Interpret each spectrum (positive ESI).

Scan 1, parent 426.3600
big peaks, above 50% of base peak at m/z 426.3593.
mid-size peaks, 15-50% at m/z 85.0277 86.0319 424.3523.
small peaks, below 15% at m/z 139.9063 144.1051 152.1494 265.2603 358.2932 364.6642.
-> Ion formula C25H48NO4+; adduct and structure open. A better scan would help confirm this. Eluted at 386 s.

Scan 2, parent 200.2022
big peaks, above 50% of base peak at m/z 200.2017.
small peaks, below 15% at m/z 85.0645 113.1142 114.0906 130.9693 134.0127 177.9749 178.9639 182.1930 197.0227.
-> Ion formula C12H26NO+; adduct and structure open. A better scan would help confirm this. Eluted at 386 s.

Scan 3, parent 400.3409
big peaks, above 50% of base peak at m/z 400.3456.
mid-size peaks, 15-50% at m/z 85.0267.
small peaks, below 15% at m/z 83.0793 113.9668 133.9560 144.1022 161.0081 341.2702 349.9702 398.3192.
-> Ion formula C23H46NO4+; adduct and structure open. Eluted at 388 s.

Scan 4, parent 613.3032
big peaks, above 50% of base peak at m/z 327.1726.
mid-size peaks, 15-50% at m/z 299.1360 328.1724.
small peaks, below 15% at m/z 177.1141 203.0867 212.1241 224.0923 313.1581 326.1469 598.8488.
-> Ion formula probably C35H41N4O6+. Likely class: Tetrapyrroles and derivatives. Eluted at 388 s.
Possible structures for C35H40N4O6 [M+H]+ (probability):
C=CC1=C(C)C(=Cc2[nH]c(Cc3[nH]c(C=C4NC(=O)C(C)=C4C=C)c(C)c3CCC(=O)OC)c(CCC(=O)OC)c2C)NC1=O, p=7%
C=CC1=C(C)C(=C(C)c2[nH]c(C(C)c3[nH]c(C=C4NC(=O)C(C)=C4C=C)c(C)c3CCC(=O)O)c(CCC(=O)O)c2C)NC1=O, p=3%
other, p=90%
Peaks:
203.0867: C16H11+
212.1241: C6H18N3O5+
224.0923: C11H14NO4+
299.1360: C12H19N4O5+
313.1581: C23H21O+
328.1724: C23H22NO+

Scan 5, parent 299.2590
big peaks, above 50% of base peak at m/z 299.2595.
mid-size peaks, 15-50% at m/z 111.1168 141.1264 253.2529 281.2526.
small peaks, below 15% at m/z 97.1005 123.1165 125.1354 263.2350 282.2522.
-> C18H35O3+; most likely C18H34O3 as [M+H]+. No structure assigned. Eluted at 390 s.
Possible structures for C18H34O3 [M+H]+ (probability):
10-Oxooctadecanoic acid, CCCCCCCCC(=O)CCCCCCCCC(=O)O, p=24%
FA 18:1+1O, CCCCCCCCC1OC1CCCCCCCC(=O)O, p=5%
other, p=71%
Peaks:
97.1005: C7H13+
111.1168: C8H15+
123.1165: C9H15+
141.1264: C9H17O+
253.2529: C17H33O+ (loss of CH2O2)
263.2350: C18H31O+ (loss of 2 H2O)
299.2595: C18H35O3+ (precursor)

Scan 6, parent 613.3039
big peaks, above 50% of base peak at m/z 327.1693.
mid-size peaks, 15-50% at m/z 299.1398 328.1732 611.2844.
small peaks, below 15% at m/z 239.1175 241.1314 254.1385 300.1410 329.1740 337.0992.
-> Ion formula probably C35H41N4O6+. Likely class: Tetrapyrroles and derivatives. Eluted at 390 s.
Possible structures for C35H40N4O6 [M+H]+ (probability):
C=CC1=C(C)C(=Cc2[nH]c(Cc3[nH]c(C=C4NC(=O)C(C)=C4C=C)c(C)c3CCC(=O)OC)c(CCC(=O)OC)c2C)NC1=O, p=21%
C=CC1=C(C)C(=O)NC1=Cc1[nH]c(Cc2[nH]c(C=C3NC(=O)C(C)=C3CCCC(=O)O)c(CCCC(=O)O)c2C)c(C=C)c1C, p=4%
C=CC1=C(C)C(=C(C)c2[nH]c(C(C)c3[nH]c(C=C4NC(=O)C(C)=C4C=C)c(C)c3CCC(=O)O)c(CCC(=O)O)c2C)NC1=O, p=4%
other, p=71%
Peaks:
239.1175: C15H15N2O+
254.1385: C13H20NO4+
299.1398: C17H19N2O3+
327.1693: C19H23N2O3+

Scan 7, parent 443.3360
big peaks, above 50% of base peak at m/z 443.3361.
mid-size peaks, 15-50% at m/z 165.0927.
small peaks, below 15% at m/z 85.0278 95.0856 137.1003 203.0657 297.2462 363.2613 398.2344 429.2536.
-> Ion formula probably C23H48NaO6+. This ion alone may not settle the call. Eluted at 391 s.

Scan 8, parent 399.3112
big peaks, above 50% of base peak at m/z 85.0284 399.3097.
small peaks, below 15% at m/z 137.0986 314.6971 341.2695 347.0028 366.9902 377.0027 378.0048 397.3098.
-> Small ions: 85.0284 C4H5O2+. Candidate ion formulas, none certain: C23H43O5+, score 0.10. Eluted at 393 s.

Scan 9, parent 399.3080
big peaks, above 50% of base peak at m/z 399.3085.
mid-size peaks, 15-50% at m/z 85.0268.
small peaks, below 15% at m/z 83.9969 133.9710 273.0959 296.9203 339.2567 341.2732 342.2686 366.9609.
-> Ion formula C21H44NaO5+; adduct and structure open. This ion alone may not settle the call. Eluted at 394 s.

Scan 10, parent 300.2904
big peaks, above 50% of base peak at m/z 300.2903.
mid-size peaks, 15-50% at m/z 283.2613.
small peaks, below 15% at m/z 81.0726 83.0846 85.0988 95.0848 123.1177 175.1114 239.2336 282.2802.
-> [M+H]+ of C18H37NO2; a weak lead is Palmitoylethanolamide, CCCCCCCCCCCCCCCC(=O)NCCO or something close to it. Eluted at 398 s.
Possible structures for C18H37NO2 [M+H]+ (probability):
Palmitoylethanolamide, CCCCCCCCCCCCCCCC(=O)NCCO, p=26%
N-(3-hydroxypropyl)pentadecanamide, CCCCCCCCCCCCCCC(=O)NCCCO, p=7%
other, p=67%
Peaks:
83.0846: C6H11+
95.0848: C7H11+
123.1177: C9H15+
282.2802: C18H36NO+ (loss of H2O)
283.2613: C18H35O2+ (loss of NH3)
300.2903: C18H38NO2+ (precursor)

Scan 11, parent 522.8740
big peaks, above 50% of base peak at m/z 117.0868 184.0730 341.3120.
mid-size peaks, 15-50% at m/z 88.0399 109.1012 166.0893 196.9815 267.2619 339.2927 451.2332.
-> Small ions: 109.1012 C8H13+, 88.0399 C3H6NO2+. Eluted at 398 s.

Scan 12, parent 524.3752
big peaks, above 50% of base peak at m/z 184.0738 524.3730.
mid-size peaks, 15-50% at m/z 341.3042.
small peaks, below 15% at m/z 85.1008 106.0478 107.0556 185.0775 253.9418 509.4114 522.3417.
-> Ion formula probably C26H55NO7P+. Eluted at 408 s.
Peaks:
85.1008: C6H13+
184.0738: C5H15NO4P+
341.3042: C21H41O3+
524.3730: C26H55NO7P+ (precursor)

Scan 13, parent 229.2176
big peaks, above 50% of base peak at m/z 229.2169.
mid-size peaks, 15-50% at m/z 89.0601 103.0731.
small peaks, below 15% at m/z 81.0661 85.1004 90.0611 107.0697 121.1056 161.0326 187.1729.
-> C14H29O2+; most likely C14H28O2 as [M+H]+. No structure assigned. Eluted at 410 s.

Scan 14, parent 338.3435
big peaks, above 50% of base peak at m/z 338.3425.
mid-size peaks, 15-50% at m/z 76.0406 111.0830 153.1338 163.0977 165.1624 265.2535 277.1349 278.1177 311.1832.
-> Ion formula probably C22H44NO+. A better scan would help confirm this. Eluted at 419 s.

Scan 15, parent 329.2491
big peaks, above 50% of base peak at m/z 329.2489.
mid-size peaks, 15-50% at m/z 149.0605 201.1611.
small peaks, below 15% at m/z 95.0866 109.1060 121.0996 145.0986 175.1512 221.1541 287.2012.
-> Ion formula probably C22H33O2+. Eluted at 420 s.

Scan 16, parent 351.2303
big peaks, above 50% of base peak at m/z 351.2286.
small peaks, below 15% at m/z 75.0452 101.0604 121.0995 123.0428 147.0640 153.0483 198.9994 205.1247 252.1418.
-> Ion formula C22H32NaO2+; adduct and structure open. This ion alone may not settle the call. Eluted at 421 s.

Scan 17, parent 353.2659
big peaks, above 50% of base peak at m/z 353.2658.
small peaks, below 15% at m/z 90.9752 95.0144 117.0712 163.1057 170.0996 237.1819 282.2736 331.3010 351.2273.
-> Ion formula probably C21H37O4+. A better scan would help confirm this. Eluted at 423 s.

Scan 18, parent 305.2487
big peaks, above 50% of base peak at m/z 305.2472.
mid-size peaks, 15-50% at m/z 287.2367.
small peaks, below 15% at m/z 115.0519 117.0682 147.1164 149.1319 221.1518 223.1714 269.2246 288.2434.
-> Tentatively the lipid FA 20:4 (C20H32O2, [M+H]+). Eluted at 426 s.

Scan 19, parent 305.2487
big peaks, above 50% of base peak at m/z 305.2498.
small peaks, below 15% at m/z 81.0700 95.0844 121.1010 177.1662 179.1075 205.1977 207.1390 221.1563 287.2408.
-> Ion formula C20H33O2+; adduct and structure open. Eluted at 426 s.
Peaks:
81.0700: C6H9+
95.0844: C7H11+
121.1010: C9H13+
179.1075: C11H15O2+
207.1390: C13H19O2+ (loss of C7H14)
305.2498: C20H33O2+ (precursor)

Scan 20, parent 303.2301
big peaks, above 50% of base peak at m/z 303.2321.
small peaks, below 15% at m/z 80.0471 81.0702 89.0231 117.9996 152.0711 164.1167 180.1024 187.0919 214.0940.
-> Ion formula probably C20H31O2+. A better scan would help confirm this. Eluted at 430 s.

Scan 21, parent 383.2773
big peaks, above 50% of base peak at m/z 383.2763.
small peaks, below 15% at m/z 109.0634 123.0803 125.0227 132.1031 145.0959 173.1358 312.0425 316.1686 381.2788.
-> Ion formula probably C22H39O5+. A better scan would help confirm this. Eluted at 435 s.

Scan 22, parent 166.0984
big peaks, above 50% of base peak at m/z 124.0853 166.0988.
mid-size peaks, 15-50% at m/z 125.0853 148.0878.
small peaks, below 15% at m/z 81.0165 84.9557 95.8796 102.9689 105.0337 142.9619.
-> Ion formula probably C8H12N3O+. A better scan would help confirm this. Eluted at 436 s.

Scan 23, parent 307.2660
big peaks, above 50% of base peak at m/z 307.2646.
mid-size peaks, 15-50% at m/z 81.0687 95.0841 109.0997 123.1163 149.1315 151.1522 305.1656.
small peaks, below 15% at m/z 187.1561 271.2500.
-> Ion formula C20H35O2+; adduct and structure open. A better scan would help confirm this. Eluted at 441 s.

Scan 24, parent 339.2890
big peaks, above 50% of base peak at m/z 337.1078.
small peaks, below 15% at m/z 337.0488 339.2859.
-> Ion formula probably C21H39O3+. A better scan would help confirm this. Some main peaks are unassigned, so the spectrum may be mixed. Eluted at 442 s.

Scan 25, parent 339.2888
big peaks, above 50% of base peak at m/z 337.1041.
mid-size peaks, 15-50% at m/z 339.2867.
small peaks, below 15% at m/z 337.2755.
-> Ion formula probably C21H39O3+. A better scan would help confirm this. Some main peaks are unassigned, so the spectrum may be mixed. Eluted at 443 s.

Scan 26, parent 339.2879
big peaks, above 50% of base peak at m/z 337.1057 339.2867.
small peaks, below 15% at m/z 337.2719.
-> Ion formula probably C21H39O3+. A better scan would help confirm this. Eluted at 444 s.

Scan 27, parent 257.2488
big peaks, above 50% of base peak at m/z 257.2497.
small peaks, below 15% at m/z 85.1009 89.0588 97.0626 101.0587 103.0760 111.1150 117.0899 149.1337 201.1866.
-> Ion formula probably C16H33O2+. Eluted at 447 s.

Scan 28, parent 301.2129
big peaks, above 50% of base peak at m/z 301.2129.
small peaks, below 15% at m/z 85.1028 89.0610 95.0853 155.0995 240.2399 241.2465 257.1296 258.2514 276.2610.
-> Small ions: 95.0853 C7H11+, 89.0610 C4H9O2+. Eluted at 448 s.

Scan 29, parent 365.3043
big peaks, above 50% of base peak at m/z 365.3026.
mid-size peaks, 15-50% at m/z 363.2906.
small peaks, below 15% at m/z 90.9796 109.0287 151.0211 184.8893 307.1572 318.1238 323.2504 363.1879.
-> Ion formula probably C23H41O3+. A better scan would help confirm this. Eluted at 450 s.

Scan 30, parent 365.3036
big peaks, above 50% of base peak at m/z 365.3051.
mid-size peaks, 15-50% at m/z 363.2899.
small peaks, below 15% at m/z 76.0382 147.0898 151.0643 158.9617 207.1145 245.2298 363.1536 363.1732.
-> Ion formula probably C23H41O3+. A better scan would help confirm this. Eluted at 451 s.

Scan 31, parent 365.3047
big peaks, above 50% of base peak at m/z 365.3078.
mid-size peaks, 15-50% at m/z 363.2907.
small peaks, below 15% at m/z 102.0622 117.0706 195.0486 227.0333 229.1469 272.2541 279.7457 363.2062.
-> Ion formula probably C23H41O3+. A better scan would help confirm this. Eluted at 451 s.

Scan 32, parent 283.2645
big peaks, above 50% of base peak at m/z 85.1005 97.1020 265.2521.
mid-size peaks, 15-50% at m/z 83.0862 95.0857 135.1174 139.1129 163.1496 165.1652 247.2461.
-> Likely the lipid FA 18:1 (C18H34O2, [M+H]+). Eluted at 456 s.
Peaks:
83.0862: C6H11+
85.1005: C6H13+
95.0857: C7H11+
97.1020: C7H13+
135.1174: C10H15+
139.1129: C9H15O+
265.2521: C18H33O+ (loss of H2O)

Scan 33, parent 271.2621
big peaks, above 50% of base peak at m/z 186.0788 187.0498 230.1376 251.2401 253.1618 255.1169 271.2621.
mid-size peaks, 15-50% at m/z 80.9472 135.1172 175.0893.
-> Ion formula C17H35O2+; adduct and structure open. A better scan would help confirm this. Eluted at 466 s.

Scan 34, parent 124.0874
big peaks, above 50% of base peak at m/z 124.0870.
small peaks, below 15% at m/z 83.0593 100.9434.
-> Ion formula C6H10N3+; adduct and structure open. A better scan would help confirm this. Eluted at 468 s.
Peaks:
83.0593: C4H7N2+ (loss of C2H3N)
124.0870: C6H10N3+ (precursor)

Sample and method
Species: Homo sapiens
MS platform: impact
Time: day 6
Clinical group: healthy
Method: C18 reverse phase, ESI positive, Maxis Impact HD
Extract: ethanol-water (9:1)
Material: feces
Data set: Malawi Legume Study
Keywords: Stool, metabolomics
